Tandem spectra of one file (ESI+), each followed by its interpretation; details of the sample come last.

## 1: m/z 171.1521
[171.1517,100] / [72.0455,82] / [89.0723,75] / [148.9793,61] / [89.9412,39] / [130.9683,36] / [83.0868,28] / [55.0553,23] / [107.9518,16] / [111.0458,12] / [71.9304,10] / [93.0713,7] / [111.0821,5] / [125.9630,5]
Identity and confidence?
Fragments with one fitting formula: 89.0723 C3H9N2O+, 83.0868 C6H11+, 72.0455 C3H6NO+, 55.0553 C4H7+. No formula scored well. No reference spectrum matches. tR 3.3 min.

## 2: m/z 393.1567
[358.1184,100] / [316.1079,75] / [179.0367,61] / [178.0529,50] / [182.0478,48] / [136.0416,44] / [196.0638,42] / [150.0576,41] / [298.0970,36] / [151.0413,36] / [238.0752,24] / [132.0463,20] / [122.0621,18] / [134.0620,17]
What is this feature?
Losses from the precursor: H2O + NH3 to 358.1184. No formula scored well. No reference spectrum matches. tR 3.3 min.

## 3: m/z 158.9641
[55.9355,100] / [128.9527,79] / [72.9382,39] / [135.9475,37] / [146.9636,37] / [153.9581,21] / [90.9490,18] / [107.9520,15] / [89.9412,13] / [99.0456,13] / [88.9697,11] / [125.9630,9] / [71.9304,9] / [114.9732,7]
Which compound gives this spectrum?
Reads as inorganic or metal-containing ion. Estimated probability 0.80. tR 3.3 min.

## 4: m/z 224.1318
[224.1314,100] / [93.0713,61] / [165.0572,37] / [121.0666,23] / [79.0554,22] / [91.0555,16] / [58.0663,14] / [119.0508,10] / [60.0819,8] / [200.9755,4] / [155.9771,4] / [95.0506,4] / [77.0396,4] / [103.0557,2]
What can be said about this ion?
Losses from the precursor: C3H9N to 165.0572. Fragments with one fitting formula: 60.0819 C3H10N+, 58.0663 C3H8N+. No formula scored well. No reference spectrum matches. tR 3.3 min.

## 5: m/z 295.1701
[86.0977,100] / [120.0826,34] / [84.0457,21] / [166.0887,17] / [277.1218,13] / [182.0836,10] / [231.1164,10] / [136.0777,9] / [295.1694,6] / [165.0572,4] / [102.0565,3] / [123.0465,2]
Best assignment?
Fragments with one fitting formula: 86.0977 C5H12N+, 84.0457 C4H6NO+. No formula scored well. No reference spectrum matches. tR 3.3 min.

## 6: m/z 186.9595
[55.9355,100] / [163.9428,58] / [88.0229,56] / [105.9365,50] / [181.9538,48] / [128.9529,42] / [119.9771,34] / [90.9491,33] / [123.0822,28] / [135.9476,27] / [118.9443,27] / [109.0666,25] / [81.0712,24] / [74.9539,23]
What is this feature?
Reads as inorganic or metal-containing ion. Estimated probability 0.80. tR 3.3 min.

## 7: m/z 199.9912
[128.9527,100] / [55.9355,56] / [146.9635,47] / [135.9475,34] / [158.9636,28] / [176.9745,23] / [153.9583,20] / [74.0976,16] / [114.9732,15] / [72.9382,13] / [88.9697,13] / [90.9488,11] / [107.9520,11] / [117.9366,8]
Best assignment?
Reads as inorganic or metal-containing ion. Estimated probability 0.80. tR 3.3 min.

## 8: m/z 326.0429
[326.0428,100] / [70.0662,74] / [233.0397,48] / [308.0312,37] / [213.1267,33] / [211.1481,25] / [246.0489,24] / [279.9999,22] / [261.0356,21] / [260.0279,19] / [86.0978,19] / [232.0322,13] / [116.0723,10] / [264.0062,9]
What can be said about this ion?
Losses from the precursor: H2O to 308.0312, C2H6O to 279.9999. Fragments with one fitting formula: 86.0978 C5H12N+, 70.0662 C4H8N+. No formula scored well. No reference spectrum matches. tR 3.3 min.

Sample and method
Organism: Mus musculus
Instrument: Q Exactive
Study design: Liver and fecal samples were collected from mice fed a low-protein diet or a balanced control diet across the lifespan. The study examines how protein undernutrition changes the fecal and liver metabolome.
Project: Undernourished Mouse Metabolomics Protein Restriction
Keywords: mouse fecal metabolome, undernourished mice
